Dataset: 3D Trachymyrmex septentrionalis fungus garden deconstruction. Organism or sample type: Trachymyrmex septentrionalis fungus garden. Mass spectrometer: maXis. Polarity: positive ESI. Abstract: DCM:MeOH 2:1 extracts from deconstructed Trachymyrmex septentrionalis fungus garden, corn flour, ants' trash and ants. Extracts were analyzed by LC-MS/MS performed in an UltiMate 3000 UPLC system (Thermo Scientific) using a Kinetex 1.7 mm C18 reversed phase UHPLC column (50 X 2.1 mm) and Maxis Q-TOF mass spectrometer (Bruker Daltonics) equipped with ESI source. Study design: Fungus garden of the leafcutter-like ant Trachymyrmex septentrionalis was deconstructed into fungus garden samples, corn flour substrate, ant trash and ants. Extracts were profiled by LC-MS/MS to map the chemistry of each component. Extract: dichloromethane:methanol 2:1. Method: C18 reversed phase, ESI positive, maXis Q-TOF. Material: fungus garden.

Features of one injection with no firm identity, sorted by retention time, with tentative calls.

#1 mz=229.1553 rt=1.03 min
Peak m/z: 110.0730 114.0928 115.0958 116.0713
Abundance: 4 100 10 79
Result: Ion C11H21N2O3+, likely [M+H]+ of C11H20N2O3; structure open. A better scan would help confirm this.
Peak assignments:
114.0928: C6H12NO+
116.0713: C5H10NO2+

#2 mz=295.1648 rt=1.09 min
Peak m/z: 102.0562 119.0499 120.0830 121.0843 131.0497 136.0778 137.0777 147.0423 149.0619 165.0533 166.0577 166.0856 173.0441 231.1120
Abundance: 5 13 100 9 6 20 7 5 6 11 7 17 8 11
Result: Best ion formula, uncertain: C15H23N2O4+. A better scan would help confirm this. Much of the strong signal is not assigned to this ion.

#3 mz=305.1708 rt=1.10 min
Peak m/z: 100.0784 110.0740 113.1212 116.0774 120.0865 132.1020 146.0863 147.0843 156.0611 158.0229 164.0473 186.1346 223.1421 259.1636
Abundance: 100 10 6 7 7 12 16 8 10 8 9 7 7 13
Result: Best ion formula, uncertain: C13H25N2O6+. This ion alone may not settle the call. Much of the strong signal is not assigned to this ion.

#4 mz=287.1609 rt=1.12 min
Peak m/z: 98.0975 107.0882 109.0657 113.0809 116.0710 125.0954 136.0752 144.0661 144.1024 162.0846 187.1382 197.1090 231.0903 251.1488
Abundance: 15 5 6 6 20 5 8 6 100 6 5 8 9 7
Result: Ion C13H23N2O5+, likely [M+H]+ of C13H22N2O5; structure open. A better scan would help confirm this.
Peak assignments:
98.0975: C6H12N+
109.0657: C7H9O+
116.0710: C5H10NO2+
136.0752: C8H10NO+
144.0661: C6H10NO3+
144.1024: C7H14NO2+
197.1090: C13H13N2+ (loss of H10O5)

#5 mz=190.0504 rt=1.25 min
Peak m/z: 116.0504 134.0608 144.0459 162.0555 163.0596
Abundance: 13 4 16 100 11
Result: [M+H]+ of C10H7NO3, probably Kynurenic acid, O=C(O)c1cc(=O)c2ccccc2[nH]1.
Peak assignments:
116.0504: C8H6N+ (loss of C2H2O3)
134.0608: C8H8NO+ (loss of C2O2)
144.0459: C9H6NO+ (loss of CH2O2)
162.0555: C9H8NO2+ (loss of CO)
Ranked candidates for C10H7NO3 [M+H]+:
Kynurenic acid, O=C(O)c1cc(=O)c2ccccc2[nH]1 (0.80)
8-hydroxy-2-quinolinecarboxylic acid, O=C(O)c1ccc2cccc(O)c2n1 (0.05)
not listed (0.15)

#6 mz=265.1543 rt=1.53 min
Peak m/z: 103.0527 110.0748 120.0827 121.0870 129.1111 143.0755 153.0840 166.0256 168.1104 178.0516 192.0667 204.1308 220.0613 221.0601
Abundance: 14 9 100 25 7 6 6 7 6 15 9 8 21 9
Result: Ion C14H21N2O3+, likely [M+H]+ of C14H20N2O3; structure open. Much of the strong signal is not assigned to this ion.

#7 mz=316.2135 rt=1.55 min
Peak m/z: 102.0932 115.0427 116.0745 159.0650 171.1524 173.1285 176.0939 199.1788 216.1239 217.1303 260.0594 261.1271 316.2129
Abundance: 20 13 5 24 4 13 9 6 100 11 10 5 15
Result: Tentatively COC(=O)CCC(=O)OCCN1C(C)(C)CC(O)CC1(C)C (C16H29NO5, [M+H]+). A better scan would help confirm this.
Peak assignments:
115.0427: C8H5N+•
159.0650: C7H11O4+
216.1239: C10H18NO4+
316.2129: C16H30NO5+ precursor
Ranked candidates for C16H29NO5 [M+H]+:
COC(=O)CCC(=O)OCCN1C(C)(C)CC(O)CC1(C)C (0.61)
C=C(CC(=O)OC)OOCCN1C(C)(C)CC(O)CC1(C)C (0.03)
not listed (0.36)

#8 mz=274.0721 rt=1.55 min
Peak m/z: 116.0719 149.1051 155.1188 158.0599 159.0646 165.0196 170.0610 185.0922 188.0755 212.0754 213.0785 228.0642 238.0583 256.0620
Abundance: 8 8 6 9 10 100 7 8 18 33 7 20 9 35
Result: Ion C14H12NO5+, likely [M+H]+ of C14H11NO5; structure open. A better scan would help confirm this.
Peak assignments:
158.0599: C10H8NO+
165.0196: C8H5O4+
170.0610: C11H8NO+
256.0620: C14H10NO4+ (loss of H2O)

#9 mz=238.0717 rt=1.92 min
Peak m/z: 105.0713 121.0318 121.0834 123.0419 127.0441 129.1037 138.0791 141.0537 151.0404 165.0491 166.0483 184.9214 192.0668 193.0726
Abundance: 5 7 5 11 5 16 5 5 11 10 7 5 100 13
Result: Best ion formula, uncertain: C11H12NO5+.
Peak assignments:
105.0713: C8H9+
151.0404: C8H7O3+ (loss of C3H5NO2)
192.0668: C10H10NO3+ (loss of CH2O2)

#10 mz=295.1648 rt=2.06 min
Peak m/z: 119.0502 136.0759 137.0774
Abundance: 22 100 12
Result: Tentatively H-Tyr-Ile-OH, CCC(C)C(NC(=O)C(N)Cc1ccc(O)cc1)C(=O)O or a related isomer (C15H22N2O4, [M+H]+). Likely class: Carboxylic acids and derivatives. A better scan would help confirm this.
Peak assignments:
119.0502: C8H7O+
136.0759: C8H10NO+

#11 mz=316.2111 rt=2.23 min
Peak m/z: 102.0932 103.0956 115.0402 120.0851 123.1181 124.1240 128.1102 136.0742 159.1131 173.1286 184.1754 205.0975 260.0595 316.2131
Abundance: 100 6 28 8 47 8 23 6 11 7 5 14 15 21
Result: Composition C16H30NO5+; not identified further. A better scan would help confirm this. Much of the strong signal is not assigned to this ion.

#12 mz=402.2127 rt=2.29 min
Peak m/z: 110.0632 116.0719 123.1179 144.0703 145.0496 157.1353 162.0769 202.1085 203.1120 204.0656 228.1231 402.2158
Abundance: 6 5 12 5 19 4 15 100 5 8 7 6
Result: Ion C20H28N5O4+, likely [M+H]+ of C20H27N5O4; structure open. A better scan would help confirm this.
Peak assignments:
116.0719: C5H10NO2+
123.1179: C9H15+
145.0496: C6H9O4+
204.0656: C11H10NO3+
228.1231: C11H18NO4+
402.2158: C20H28N5O4+ precursor

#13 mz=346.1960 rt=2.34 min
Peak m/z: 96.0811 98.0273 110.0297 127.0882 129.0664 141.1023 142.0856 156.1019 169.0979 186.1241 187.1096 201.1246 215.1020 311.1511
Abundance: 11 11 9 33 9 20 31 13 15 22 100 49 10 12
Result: Best ion formula, uncertain: C15H28N3O6+. A better scan would help confirm this.
Peak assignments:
96.0811: C6H10N+
129.0664: C5H9N2O2+
141.1023: C7H13N2O+
156.1019: C8H14NO2+
169.0979: C8H13N2O2+
186.1241: C8H16N3O2+
187.1096: C8H15N2O3+
201.1246: C9H17N2O3+
215.1020: C9H15N2O4+
Ranked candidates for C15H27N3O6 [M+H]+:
Val-Asp-Ile, CCC(C)C(NC(=O)C(CC(=O)O)NC(=O)C(N)C(C)C)C(=O)O (0.13)
Leu-Asp-Val, CC(C)CC(N)C(=O)NC(CC(=O)O)C(=O)NC(C(=O)O)C(C)C (0.12)
Ile-Asp-Val, CCC(C)C(N)C(=O)NC(CC(=O)O)C(=O)NC(C(=O)O)C(C)C (0.04)
Asp-Val-Leu, CC(C)CC(NC(=O)C(NC(=O)C(N)CC(=O)O)C(C)C)C(=O)O (0.04)
Asp-Val-Ile, CCC(C)C(NC(=O)C(NC(=O)C(N)CC(=O)O)C(C)C)C(=O)O (0.03)
not listed (0.64)

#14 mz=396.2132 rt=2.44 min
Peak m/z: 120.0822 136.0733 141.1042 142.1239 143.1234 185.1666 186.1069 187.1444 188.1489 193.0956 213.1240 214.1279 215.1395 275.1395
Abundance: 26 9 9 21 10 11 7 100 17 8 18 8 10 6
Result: Best ion formula, uncertain: C19H30N3O6+.
Peak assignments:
120.0822: C8H10N+
142.1239: C8H16NO+
185.1666: C10H21N2O+
187.1444: C9H19N2O2+
213.1240: C10H17N2O3+
215.1395: C10H19N2O3+
275.1395: C15H19N2O3+
Ranked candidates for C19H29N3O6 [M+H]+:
Thr-Ile-Tyr, CCC(C)C(NC(=O)C(N)C(C)O)C(=O)NC(Cc1ccc(O)cc1)C(=O)O (0.10)
Thr-Leu-Tyr, CC(C)CC(NC(=O)C(N)C(C)O)C(=O)NC(Cc1ccc(O)cc1)C(=O)O (0.08)
not listed (0.82)

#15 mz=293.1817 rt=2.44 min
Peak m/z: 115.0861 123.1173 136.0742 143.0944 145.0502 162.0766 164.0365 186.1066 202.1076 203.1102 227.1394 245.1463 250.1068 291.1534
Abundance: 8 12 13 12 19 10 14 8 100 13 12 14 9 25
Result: Low-mass fragments fit 115.0861 C5H11N2O+. Formula: undetermined. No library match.

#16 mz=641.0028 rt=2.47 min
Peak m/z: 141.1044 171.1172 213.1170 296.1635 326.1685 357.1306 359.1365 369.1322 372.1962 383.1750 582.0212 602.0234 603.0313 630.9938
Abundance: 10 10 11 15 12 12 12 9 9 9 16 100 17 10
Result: Low-mass fragments fit 171.1172 C13H15+. Formula: undetermined. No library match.

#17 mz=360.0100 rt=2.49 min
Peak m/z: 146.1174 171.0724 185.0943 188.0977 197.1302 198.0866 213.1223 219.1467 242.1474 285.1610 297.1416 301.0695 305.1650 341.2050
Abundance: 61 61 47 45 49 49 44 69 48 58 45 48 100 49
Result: Formula: undetermined. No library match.

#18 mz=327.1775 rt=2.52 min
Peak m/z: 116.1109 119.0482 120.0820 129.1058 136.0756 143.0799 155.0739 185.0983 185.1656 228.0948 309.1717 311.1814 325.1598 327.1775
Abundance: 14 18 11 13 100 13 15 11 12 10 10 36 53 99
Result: Low-mass fragments fit 120.0820 C8H10N+. Formula: undetermined. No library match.

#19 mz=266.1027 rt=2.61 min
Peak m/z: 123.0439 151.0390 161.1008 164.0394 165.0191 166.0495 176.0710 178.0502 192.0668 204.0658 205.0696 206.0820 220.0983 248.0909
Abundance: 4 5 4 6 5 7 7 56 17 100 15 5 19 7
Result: Tentatively Meyeroguilline A, O=C(O)CCCCN1Cc2c(O)cc(O)cc2C1=O (C13H15NO5, [M+H]+).
Peak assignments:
123.0439: C7H7O2+
151.0390: C8H7O3+
165.0191: C8H5O4+
166.0495: C8H8NO3+
176.0710: C10H10NO2+ (loss of C3H6O3)
178.0502: C9H8NO3+ (loss of C4H8O2)
192.0668: C10H10NO3+ (loss of C3H6O2)
204.0658: C11H10NO3+ (loss of C2H6O2)
206.0820: C11H12NO3+ (loss of C2H4O2)
220.0983: C12H14NO3+ (loss of CH2O2)
248.0909: C13H14NO4+ (loss of H2O)
Ranked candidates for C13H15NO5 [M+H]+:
Meyeroguilline A, O=C(O)CCCCN1Cc2c(O)cc(O)cc2C1=O (0.64)
not listed (0.36)

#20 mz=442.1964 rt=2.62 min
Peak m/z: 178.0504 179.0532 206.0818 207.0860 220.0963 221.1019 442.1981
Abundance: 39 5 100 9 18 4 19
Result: Best ion formula, uncertain: C23H28N3O6+.
Peak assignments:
178.0504: C9H8NO3+
206.0818: C11H12NO3+
220.0963: C12H14NO3+
442.1981: C23H28N3O6+ precursor

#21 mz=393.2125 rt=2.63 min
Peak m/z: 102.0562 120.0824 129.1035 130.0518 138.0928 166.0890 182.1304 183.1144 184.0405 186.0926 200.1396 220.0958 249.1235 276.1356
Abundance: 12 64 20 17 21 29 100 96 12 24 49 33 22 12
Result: Low-mass fragments fit 138.0928 C8H12NO+, 129.1035 C6H13N2O+, 102.0562 C4H8NO2+. Formula: undetermined. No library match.

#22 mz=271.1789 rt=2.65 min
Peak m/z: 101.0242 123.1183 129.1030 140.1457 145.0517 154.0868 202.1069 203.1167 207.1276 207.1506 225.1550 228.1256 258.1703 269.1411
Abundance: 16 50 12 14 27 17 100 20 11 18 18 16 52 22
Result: Neutral losses: C5H8 to 203.1167. Low-mass fragments fit 123.1183 C9H15+. Formula: undetermined. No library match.

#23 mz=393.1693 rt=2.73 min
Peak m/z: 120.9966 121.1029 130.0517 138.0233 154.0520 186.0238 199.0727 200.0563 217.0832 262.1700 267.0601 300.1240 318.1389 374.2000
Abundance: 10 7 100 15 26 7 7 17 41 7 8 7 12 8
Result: Ion C16H29N2O7S+, likely [M+H]+ of C16H28N2O7S; structure open.
Peak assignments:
120.9966: C3H5O3S+
138.0233: C3H8NO3S+
154.0520: C10H6N2+•
186.0238: C7H8NO3S+
199.0727: C8H11N2O4+
200.0563: C8H10NO5+
217.0832: C8H13N2O5+
318.1389: C14H24NO5S+ (loss of C2H5NO2)

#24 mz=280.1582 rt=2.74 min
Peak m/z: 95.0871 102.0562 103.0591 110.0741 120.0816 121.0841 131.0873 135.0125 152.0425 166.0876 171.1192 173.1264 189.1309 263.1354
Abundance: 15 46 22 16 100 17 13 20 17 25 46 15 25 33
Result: Low-mass fragments fit 120.0816 C8H10N+, 102.0562 C4H8NO2+. Possible markers: 120.0816 (phenylalanine immonium). Formula: undetermined. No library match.

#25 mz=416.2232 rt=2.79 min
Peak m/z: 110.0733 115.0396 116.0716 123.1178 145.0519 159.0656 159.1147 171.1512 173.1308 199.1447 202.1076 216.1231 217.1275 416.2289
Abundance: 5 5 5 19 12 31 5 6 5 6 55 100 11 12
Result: Low-mass fragments fit 123.1178 C9H15+, 116.0716 C5H10NO2+, 115.0396 C5H7O3+. Formula: undetermined. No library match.

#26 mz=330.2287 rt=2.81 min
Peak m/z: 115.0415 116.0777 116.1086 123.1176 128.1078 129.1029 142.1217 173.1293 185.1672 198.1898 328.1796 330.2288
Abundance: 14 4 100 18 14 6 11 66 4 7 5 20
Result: Best ion formula, uncertain: C17H32NO5+. A better scan would help confirm this. Much of the strong signal is not assigned to this ion.

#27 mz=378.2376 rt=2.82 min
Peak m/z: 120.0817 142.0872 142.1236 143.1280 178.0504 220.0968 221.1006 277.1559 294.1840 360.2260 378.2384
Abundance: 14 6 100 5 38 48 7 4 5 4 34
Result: Best ion formula, uncertain: C20H32N3O4+.
Peak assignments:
120.0817: C8H10N+
142.0872: C7H12NO2+
142.1236: C8H16NO+
178.0504: C9H8NO3+
220.0968: C12H14NO3+
277.1559: C15H21N2O3+
378.2384: C20H32N3O4+ precursor

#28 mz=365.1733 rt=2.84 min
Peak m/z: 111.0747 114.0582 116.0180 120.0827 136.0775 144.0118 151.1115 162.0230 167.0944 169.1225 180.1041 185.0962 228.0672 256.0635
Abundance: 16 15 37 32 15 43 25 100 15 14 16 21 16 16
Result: Best ion formula, uncertain: C15H29N2O6S+. A better scan would help confirm this.
Peak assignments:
116.0180: C4H6NOS+
144.0118: C5H6NO2S+
151.1115: C10H15O+
162.0230: C5H8NO3S+
167.0944: C9H13NO2+•
169.1225: C10H17O2+
185.0962: C13H13O+

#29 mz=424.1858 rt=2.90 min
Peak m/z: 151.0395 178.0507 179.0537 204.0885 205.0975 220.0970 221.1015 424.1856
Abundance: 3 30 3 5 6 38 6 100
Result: Ion C23H26N3O5+, likely [M+H]+ of C23H25N3O5; structure open.
Peak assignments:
151.0395: C8H7O3+
178.0507: C9H8NO3+
204.0885: C8H14NO5+
205.0975: C11H13N2O2+
220.0970: C12H14NO3+
424.1856: C23H26N3O5+ precursor
